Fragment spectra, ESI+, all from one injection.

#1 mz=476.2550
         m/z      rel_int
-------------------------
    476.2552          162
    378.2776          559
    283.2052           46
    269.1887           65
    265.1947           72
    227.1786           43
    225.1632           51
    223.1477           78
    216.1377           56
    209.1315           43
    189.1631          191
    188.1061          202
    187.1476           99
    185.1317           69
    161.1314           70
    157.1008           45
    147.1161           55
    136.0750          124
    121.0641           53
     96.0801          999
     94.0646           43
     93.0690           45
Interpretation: Neutral losses: H3PO4 to 378.2776. By mass alone: 161.1314 C12H17+, 147.1161 C11H15+, 136.0750 C8H10NO+, 121.0641 C8H9O+, 96.0801 C6H10N+. Candidate ion formulas, none certain: C26H39NO5P+, score 0.15. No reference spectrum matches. RT = 8.4 min

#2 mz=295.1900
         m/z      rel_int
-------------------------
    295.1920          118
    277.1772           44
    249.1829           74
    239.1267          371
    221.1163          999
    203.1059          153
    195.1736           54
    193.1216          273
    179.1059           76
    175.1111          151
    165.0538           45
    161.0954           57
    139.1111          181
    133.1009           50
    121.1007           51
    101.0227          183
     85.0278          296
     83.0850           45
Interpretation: Ion C17H27O4+, likely [M+H]+ of C17H26O4; structure open. Estimated probability 0.86. RT = 8.5 min.
Fragment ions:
- 83.0850 C6H11+
- 85.0278 C4H5O2+
- 101.0227 C4H5O3+ loss of C13H22O
- 121.1007 C9H13+ loss of C8H14O4
- 133.1009 C10H13+ loss of C7H14O4
- 139.1111 C9H15O+ loss of C8H12O3
- 161.0954 C11H13O+ loss of C6H14O3
- 165.0538 C9H9O3+ loss of C8H18O
- 175.1111 C12H15O+ loss of C5H12O3
- 179.1059 C11H15O2+ loss of C6H12O2
- 193.1216 C12H17O2+ loss of C5H10O2
- 195.1736 C13H23O+ loss of C4H4O3
- 221.1163 C13H17O3+ loss of C4H10O
- 239.1267 C13H19O4+ loss of C4H8
- 249.1829 C16H25O2+ loss of CH2O2
- 295.1920 C17H27O4+ precursor

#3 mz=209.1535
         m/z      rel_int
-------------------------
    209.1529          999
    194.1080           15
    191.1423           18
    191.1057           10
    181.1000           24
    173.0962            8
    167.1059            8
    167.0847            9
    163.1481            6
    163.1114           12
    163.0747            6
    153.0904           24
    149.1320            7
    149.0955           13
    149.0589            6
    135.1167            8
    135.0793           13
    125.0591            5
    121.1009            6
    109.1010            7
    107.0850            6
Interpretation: Ion C13H21O2+, likely [M+H]+ of C13H20O2; structure open. Estimated probability 0.84. RT = 8.5 min.
Fragment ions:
- 107.0850 C8H11+ loss of C5H10O2
- 109.1010 C8H13+ loss of C5H8O2
- 121.1009 C9H13+ loss of C4H8O2
- 125.0591 C7H9O2+ loss of C6H12
- 135.0793 C9H11O+ loss of C4H10O
- 135.1167 C10H15+ loss of C3H6O2
- 149.0955 C10H13O+ loss of C3H8O
- 149.1320 C11H17+ loss of C2H4O2
- 153.0904 C9H13O2+ loss of C4H8
- 163.1114 C11H15O+ loss of C2H6O
- 163.1481 C12H19+ loss of CH2O2
- 167.1059 C10H15O2+ loss of C3H6
- 191.1423 C13H19O+ loss of H2O
- 209.1529 C13H21O2+ precursor

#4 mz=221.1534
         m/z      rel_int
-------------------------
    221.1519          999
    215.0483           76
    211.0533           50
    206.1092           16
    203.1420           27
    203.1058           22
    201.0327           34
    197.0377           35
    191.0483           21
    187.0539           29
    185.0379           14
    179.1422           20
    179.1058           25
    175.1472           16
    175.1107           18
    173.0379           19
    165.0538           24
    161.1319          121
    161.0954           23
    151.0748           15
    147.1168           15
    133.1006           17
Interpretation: Ion C14H21O2+, likely [M+H]+ of C14H20O2; structure open. RT = 8.5 min

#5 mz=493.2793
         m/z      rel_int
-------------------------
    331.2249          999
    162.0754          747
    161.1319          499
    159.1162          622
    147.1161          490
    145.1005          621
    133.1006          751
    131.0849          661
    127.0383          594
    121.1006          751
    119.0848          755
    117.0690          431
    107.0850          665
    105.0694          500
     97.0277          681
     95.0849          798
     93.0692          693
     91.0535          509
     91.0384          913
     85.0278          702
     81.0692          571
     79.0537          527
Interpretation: Ion formula C27H41O8+; adduct and structure open. This scan alone may not settle the call. Estimated probability 0.95. RT = 8.6 min.
Fragment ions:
- 79.0537 C6H7+
- 81.0692 C6H9+
- 85.0278 C4H5O2+
- 91.0384 C3H7O3+
- 91.0535 C7H7+
- 93.0692 C7H9+
- 95.0849 C7H11+
- 97.0277 C5H5O2+
- 105.0694 C8H9+
- 107.0850 C8H11+
- 117.0690 C9H9+
- 119.0848 C9H11+
- 121.1006 C9H13+
- 127.0383 C6H7O3+
- 131.0849 C10H11+
- 133.1006 C10H13+
- 145.1005 C11H13+
- 147.1161 C11H15+
- 159.1162 C12H15+
- 161.1319 C12H17+
- 331.2249 C21H31O3+ loss of C6H10O5

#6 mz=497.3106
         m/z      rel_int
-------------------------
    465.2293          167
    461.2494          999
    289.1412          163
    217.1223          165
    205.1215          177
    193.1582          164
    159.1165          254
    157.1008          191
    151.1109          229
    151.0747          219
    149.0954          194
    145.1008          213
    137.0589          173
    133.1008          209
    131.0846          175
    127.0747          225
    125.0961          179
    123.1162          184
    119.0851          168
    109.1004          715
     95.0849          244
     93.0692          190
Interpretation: Ion formula probably C27H45O8+. Estimated probability 0.58. RT = 8.6 min.
Fragment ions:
- 93.0692 C7H9+
- 95.0849 C7H11+
- 109.1004 C8H13+
- 119.0851 C9H11+
- 123.1162 C9H15+
- 125.0961 C8H13O+
- 127.0747 C7H11O2+
- 131.0846 C10H11+
- 133.1008 C10H13+
- 137.0589 C8H9O2+
- 145.1008 C11H13+
- 149.0954 C10H13O+
- 151.0747 C9H11O2+
- 151.1109 C10H15O+
- 157.1008 C12H13+
- 159.1165 C12H15+
- 193.1582 C13H21O+
- 205.1215 C13H17O2+
- 217.1223 C14H17O2+

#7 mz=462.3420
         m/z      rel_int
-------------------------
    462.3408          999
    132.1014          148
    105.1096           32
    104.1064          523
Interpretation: [M+H]+ of C24H47NO7; a weak lead is LDGCC 14:0, CCCCCCCCCCCCCC(=O)OCC(O)COC(OCC[N+](C)(C)C)C(=O)[O-] or something close to it. Estimated probability 0.63. RT = 8.7 min.
Fragment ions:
- 104.1064 C5H14NO+
- 132.1014 C6H14NO2+
- 462.3408 C24H48NO7+ precursor
Structure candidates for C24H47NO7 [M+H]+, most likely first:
- 0.63 LDGCC 14:0, CCCCCCCCCCCCCC(=O)OCC(O)COC(OCC[N+](C)(C)C)C(=O)[O-]
- 0.37 other

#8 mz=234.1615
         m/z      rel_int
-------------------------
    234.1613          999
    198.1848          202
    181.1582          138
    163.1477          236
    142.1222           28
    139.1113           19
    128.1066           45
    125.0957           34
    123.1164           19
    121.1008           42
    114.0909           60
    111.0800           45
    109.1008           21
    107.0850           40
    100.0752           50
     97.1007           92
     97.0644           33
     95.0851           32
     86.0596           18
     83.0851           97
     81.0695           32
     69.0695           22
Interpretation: Ion formula probably C12H25ClNO+. Estimated probability 0.79. RT = 8.7 min.
Fragment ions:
- 69.0695 C5H9+ loss of C7H16ClNO
- 81.0695 C6H9+ loss of C6H16ClNO
- 83.0851 C6H11+ loss of C6H14ClNO
- 86.0596 C4H8NO+ loss of C8H17Cl
- 95.0851 C7H11+ loss of C5H14ClNO
- 97.0644 C6H9O+ loss of C6H16ClN
- 97.1007 C7H13+ loss of C5H12ClNO
- 100.0752 C5H10NO+ loss of C7H15Cl
- 107.0850 C8H11+ loss of C4H14ClNO
- 109.1008 C8H13+ loss of C4H12ClNO
- 111.0800 C7H11O+ loss of C5H14ClN
- 114.0909 C6H12NO+ loss of C6H13Cl
- 121.1008 C9H13+ loss of C3H12ClNO
- 123.1164 C9H15+ loss of C3H10ClNO
- 125.0957 C8H13O+ loss of C4H12ClN
- 128.1066 C7H14NO+ loss of C5H11Cl
- 142.1222 C8H16NO+ loss of C4H9Cl
- 198.1848 C12H24NO+ loss of HCl
- 234.1613 C12H25ClNO+ precursor

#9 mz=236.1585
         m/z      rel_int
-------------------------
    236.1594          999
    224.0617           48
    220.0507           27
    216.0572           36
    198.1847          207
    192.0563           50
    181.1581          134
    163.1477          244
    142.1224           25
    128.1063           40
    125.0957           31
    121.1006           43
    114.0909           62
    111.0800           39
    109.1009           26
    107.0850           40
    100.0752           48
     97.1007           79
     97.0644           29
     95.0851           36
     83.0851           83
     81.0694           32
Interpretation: Ion formula probably C12H25ClNO+. What was isolated is the M+2 isotope of that ion. Estimated probability 0.66. RT = 8.7 min

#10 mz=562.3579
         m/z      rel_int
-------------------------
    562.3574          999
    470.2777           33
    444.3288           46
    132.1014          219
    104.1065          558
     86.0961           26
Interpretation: By mass alone: 132.1014 C6H14NO2+, 104.1065 C5H14NO+. Often a marker: 104.1065 (choline); isomers are possible. Candidate ion formulas, none certain: C28H52NO10+, score 0.64. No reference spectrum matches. RT = 8.8 min

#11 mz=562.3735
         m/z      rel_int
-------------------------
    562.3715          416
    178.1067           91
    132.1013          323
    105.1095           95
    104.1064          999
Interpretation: [M+H]+ of C32H51NO7; probably LDGCC 22:6, CCC=CCC=CCC=CCC=CCC=CCC=CCCC(=O)OCC(O)COC(OCC[N+](C)(C)C)C(=O)[O-] or a near isomer. Estimated probability 0.80. RT = 8.8 min.
Fragment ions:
- 104.1064 C5H14NO+
- 132.1013 C6H14NO2+
- 178.1067 C7H16NO4+
- 562.3715 C32H52NO7+ precursor
Structure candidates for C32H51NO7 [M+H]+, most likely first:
- 0.80 LDGCC 22:6, CCC=CCC=CCC=CCC=CCC=CCC=CCCC(=O)OCC(O)COC(OCC[N+](C)(C)C)C(=O)[O-]
- 0.20 other

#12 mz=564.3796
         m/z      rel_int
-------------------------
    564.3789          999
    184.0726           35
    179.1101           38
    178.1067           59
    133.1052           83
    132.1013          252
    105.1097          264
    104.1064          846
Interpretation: By mass alone: 132.1013 C6H14NO2+, 104.1064 C5H14NO+. Often a marker: 104.1064 (choline); isomers are possible. No formula scored well. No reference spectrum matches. RT = 8.9 min

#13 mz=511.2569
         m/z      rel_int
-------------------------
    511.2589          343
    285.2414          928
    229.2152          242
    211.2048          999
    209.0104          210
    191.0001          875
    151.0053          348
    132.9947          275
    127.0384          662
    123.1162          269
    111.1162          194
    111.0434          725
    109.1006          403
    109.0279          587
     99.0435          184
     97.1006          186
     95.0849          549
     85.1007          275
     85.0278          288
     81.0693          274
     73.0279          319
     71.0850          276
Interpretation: A weak lead: SQMG 14:0, C23H44O11S, [M+H-H2O]+. Estimated probability 0.51. RT = 8.9 min.
Fragment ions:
- 71.0850 C5H11+
- 73.0279 C3H5O2+
- 81.0693 C6H9+
- 85.0278 C4H5O2+
- 85.1007 C6H13+
- 95.0849 C7H11+
- 97.1006 C7H13+
- 99.0435 C5H7O2+
- 109.0279 C6H5O2+
- 109.1006 C8H13+
- 111.0434 C6H7O2+
- 111.1162 C8H15+
- 123.1162 C9H15+
- 127.0384 C6H7O3+
- 132.9947 C4H5O3S+
- 151.0053 C4H7O4S+
- 191.0001 C6H7O5S+
- 209.0104 C6H9O6S+
- 211.2048 C14H27O+
- 229.2152 C14H29O2+
- 285.2414 C17H33O3+
- 511.2589 C23H43O10S+ precursor

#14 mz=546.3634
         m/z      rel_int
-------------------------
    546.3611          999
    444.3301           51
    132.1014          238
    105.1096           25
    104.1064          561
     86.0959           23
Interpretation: By mass alone: 132.1014 C6H14NO2+, 104.1064 C5H14NO+. Often a marker: 104.1064 (choline); isomers are possible. Candidate ion formulas, none certain: C28H52NO9+, score 0.85. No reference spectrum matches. RT = 8.9 min

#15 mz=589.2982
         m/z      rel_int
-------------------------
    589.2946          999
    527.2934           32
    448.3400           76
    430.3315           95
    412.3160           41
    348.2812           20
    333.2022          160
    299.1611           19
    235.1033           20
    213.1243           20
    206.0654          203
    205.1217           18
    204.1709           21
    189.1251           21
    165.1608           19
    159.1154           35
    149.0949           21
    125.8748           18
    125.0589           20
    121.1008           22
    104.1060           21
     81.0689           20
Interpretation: Ion formula probably C30H46NaO10+. This scan alone may not settle the call. RT = 8.9 min

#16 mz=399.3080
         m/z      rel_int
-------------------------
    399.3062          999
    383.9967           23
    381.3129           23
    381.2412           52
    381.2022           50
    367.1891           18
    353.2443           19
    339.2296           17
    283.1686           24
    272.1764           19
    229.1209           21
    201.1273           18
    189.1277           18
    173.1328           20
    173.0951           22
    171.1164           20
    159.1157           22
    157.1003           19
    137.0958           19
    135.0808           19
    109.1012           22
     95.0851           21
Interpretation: By mass alone: 171.1164 C13H15+, 159.1157 C12H15+, 157.1003 C12H13+, 137.0958 C9H13O+, 109.1012 C8H13+, 95.0851 C7H11+. No formula scored well. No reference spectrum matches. RT = 9.0 min

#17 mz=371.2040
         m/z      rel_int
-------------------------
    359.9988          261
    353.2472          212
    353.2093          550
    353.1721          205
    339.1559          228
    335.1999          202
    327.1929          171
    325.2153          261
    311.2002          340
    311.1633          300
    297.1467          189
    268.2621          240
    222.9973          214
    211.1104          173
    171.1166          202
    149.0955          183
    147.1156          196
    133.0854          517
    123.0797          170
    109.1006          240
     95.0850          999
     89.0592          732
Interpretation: By mass alone: 171.1166 C13H15+, 149.0955 C10H13O+, 133.0854 C6H13O3+, 123.0797 C8H11O+, 109.1006 C8H13+, 95.0850 C7H11+, 89.0592 C4H9O2+. Often a marker: 133.0854 (polyethylene glycol unit), 89.0592 (polyethylene glycol unit); isomers are possible. No formula scored well. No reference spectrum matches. RT = 9.0 min

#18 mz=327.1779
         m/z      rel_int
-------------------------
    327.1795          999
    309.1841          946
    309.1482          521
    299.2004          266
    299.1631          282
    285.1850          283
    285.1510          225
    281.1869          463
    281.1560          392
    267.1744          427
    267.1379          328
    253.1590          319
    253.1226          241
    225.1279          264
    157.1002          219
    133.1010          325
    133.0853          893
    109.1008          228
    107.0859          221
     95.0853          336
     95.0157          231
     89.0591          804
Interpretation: By mass alone: 157.1002 C12H13+, 133.1010 C10H13+, 133.0853 C6H13O3+, 109.1008 C8H13+, 95.0853 C7H11+, 89.0591 C4H9O2+. Often a marker: 133.0853 (polyethylene glycol unit), 89.0591 (polyethylene glycol unit); isomers are possible. No formula scored well. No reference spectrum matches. RT = 9.0 min

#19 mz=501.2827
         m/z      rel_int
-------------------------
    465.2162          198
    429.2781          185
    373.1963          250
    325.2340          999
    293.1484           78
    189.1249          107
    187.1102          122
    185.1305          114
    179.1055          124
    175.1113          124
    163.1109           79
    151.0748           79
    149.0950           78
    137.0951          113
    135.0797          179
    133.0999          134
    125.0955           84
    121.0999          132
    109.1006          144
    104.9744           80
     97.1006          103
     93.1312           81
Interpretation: By mass alone: 163.1109 C11H15O+, 151.0748 C9H11O2+, 149.0950 C10H13O+, 137.0951 C9H13O+, 135.0797 C9H11O+, 125.0955 C8H13O+, 109.1006 C8H13+, 97.1006 C7H13+. No formula scored well. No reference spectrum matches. RT = 9.0 min

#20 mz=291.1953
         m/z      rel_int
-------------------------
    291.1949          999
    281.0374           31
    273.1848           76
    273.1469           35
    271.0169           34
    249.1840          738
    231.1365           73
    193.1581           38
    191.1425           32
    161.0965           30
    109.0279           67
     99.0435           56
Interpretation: Ion formula C18H27O3+; adduct and structure open. This scan alone may not settle the call. Estimated probability 0.98. RT = 9.1 min.
Fragment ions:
- 99.0435 C5H7O2+ loss of C13H20O
- 109.0279 C6H5O2+ loss of C12H22O
- 191.1425 C13H19O+ loss of C5H8O2
- 193.1581 C13H21O+ loss of C5H6O2
- 231.1365 C15H19O2+ loss of C3H8O
- 249.1840 C16H25O2+ loss of C2H2O
- 291.1949 C18H27O3+ precursor

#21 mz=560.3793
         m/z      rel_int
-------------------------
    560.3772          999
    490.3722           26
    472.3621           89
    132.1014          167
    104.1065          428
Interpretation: Candidate ion formulas, none certain: C29H54NO9+, score 0.79. Under C29H54NO9+: peaks explained: 490.3722 C26H52NO7+, 472.3621 C26H50NO6+, 132.1014 C6H14NO2+, 104.1065 C5H14NO+. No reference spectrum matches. RT = 9.2 min

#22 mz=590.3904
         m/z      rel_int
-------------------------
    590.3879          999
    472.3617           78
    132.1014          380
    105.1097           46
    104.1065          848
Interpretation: By mass alone: 132.1014 C6H14NO2+, 104.1065 C5H14NO+. Often a marker: 104.1065 (choline); isomers are possible. Candidate ion formulas, none certain: C30H56NO10+, score 0.42. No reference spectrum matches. RT = 9.2 min

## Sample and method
Source given for the study: environmental samples
Acquired on: LTQ Orbitrap Elite
Method: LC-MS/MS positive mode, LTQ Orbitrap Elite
Site: Imperial Beach
Latitude and longitude as deposited: 32.58 N, 117.13 W
Extract: PPL solid-phase extraction
Material: seawater or river water
Setting: surf zone
Study: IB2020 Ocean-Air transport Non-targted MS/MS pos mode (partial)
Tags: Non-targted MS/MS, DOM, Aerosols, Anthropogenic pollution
